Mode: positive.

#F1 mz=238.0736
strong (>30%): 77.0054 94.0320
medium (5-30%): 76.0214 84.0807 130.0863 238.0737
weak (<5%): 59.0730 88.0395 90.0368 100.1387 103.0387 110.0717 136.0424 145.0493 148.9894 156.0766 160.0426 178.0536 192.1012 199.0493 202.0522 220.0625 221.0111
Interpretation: C8H16NO5S+; most likely C8H15NO5S as [M+H]+. No structure assigned. A better scan would help confirm this. Estimated probability 0.77. Eluted at 2.5 min.

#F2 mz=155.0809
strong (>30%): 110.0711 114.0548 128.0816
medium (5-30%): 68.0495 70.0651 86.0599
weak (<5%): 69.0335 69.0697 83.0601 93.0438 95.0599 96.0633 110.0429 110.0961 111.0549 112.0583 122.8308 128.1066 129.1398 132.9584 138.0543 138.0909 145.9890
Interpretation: Composition C7H11N2O2+; not identified further. Eluted at 2.6 min.

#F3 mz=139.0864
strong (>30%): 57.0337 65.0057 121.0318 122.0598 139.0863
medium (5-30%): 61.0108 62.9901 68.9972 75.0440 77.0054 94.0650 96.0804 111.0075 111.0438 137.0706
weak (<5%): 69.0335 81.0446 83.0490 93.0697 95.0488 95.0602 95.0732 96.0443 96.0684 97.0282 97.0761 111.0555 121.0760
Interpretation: C7H11N2O+; most likely C7H10N2O as [M+H]+. No structure assigned. Estimated probability 0.84. Eluted at 2.2 min.
Chance of each structure for C7H10N2O [M+H]+: Pyracrimycin A, NC(=O)C=CC1=NCCC1, p=33% | none of these, p=67%

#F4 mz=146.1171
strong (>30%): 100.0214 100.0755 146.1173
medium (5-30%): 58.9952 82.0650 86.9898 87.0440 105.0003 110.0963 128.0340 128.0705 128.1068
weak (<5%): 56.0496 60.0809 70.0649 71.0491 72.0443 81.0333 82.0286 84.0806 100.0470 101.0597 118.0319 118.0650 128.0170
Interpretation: Composition C7H16NO2+; not identified further. Eluted at 2.6 min.

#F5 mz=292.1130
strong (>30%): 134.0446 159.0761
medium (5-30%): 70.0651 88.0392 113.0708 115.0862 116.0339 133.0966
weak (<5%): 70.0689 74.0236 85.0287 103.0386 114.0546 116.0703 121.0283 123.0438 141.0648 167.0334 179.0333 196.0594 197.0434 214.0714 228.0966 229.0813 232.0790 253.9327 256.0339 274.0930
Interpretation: Ion formula probably C10H18N3O7+. Estimated probability 0.51. Eluted at 2.5 min.

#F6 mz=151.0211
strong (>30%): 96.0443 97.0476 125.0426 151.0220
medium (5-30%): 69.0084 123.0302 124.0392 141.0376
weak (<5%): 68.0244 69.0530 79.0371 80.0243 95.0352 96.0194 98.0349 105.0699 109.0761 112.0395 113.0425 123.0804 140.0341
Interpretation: Ion formula probably C7H4NO3+. The selected precursor is its M+1 isotope peak. Eluted at 2.8 min.

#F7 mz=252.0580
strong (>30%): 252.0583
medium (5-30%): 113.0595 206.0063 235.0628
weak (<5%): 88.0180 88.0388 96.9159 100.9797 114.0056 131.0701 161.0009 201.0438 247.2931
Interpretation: Ion formula probably C8H11N3NaO5+. Another ion of the same compound would help confirm this. Eluted at 2.4 min.

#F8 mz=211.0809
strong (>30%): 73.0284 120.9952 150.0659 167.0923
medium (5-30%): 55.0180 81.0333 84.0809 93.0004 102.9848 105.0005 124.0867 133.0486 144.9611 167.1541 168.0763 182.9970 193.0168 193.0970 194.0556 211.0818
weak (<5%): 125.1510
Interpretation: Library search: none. Formula: undetermined. Mass differences fit CO2 to 167.0923. Low-mass fragments fit 168.0763 C7H10N3O2+, 167.0923 C7H11N4O+, 124.0867 C6H10N3+, 84.0809 C5H10N+, 73.0284 C3H5O2+, 55.0180 C3H3O+. Eluted at 2.5 min.

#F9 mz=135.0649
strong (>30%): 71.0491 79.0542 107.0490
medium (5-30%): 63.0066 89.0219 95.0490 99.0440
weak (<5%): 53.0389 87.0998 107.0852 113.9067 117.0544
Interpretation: C5H11O4+; most likely C5H10O4 as [M+H]+. No structure assigned. Eluted at 2.8 min.

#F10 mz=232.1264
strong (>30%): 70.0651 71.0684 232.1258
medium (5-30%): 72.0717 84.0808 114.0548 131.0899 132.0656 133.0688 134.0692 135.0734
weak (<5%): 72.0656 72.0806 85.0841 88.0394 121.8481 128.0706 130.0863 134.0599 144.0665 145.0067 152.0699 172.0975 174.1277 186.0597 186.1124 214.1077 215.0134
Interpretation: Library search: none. Formula: undetermined. Eluted at 2.6 min.

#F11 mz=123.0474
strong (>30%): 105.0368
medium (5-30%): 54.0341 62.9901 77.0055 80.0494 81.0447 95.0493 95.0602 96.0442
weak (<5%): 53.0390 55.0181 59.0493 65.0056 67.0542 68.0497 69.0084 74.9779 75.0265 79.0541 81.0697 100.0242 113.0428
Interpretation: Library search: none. Ranked ion formulas (unconfirmed): C4H11O2S+ (44% of fragment height). Mass differences fit H2O to 105.0368, C2H6O to 77.0055. Eluted at 2.8 min.

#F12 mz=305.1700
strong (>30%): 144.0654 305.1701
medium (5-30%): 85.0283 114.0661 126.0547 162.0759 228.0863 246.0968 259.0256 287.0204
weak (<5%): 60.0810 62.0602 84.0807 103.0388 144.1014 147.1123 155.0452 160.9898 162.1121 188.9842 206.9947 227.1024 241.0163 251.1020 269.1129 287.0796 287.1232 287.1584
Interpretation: Ion formula probably C13H25N2O6+. Estimated probability 0.68. Eluted at 2.7 min.

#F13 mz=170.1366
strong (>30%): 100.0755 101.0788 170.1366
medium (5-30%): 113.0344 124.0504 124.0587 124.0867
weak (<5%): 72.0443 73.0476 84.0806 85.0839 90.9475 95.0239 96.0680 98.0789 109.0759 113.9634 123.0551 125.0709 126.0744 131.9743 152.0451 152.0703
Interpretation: Composition C9H17N2O+; not identified further. The selected precursor is its M+1 isotope peak. Eluted at 2.6 min.

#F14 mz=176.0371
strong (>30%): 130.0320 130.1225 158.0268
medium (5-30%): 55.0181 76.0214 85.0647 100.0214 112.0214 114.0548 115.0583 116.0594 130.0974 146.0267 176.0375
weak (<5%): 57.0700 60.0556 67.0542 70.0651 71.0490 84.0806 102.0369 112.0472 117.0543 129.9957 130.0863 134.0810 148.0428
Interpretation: C6H10NO3S+; most likely C6H9NO3S as [M+H]+. No structure assigned. Estimated probability 0.75. Eluted at 2.6 min.

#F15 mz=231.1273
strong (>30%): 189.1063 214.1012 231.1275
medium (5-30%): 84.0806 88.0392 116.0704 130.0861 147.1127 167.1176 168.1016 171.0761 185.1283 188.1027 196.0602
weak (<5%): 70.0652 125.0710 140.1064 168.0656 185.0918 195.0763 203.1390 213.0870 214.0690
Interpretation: Ion formula probably C8H16N5O3+. The selected precursor is its M+1 isotope peak. Eluted at 2.9 min.

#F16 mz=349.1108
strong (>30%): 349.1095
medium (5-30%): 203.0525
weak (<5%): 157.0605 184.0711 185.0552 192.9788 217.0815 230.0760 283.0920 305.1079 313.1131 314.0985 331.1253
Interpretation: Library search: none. Formula: undetermined. Mass differences fit C6H10O4 to 203.0525. Low-mass fragments fit 157.0605 C6H9N2O3+. Eluted at 2.3 min.

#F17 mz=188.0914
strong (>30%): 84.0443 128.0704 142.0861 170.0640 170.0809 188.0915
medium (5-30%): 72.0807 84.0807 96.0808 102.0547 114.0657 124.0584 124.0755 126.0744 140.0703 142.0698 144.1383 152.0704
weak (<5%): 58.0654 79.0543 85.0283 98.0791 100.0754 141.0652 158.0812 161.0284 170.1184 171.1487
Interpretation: C8H14NO4+; most likely C8H13NO4 as [M+H]+. No structure assigned. Class: Carboxylic acids and derivatives. Estimated probability 0.84. Eluted at 2.3 min.

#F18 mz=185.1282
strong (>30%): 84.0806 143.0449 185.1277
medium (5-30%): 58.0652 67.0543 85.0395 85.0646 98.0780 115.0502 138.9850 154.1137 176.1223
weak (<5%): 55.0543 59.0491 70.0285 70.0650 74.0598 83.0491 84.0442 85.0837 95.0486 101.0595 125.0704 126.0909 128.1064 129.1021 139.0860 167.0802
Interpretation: C9H17N2O2+; most likely C9H16N2O2 as [M+H]+. No structure assigned. Estimated probability 0.87. Eluted at 2.6 min.

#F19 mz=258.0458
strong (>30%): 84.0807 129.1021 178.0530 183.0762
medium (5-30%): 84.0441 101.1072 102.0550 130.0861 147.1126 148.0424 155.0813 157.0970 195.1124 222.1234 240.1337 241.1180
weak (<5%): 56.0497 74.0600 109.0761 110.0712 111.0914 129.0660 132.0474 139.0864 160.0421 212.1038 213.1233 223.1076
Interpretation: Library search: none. Formula: undetermined. Eluted at 2.6 min.

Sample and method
Sample origin: Homo sapiens
Material: urine
Method: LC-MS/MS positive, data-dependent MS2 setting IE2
Treatment: smokers
Title: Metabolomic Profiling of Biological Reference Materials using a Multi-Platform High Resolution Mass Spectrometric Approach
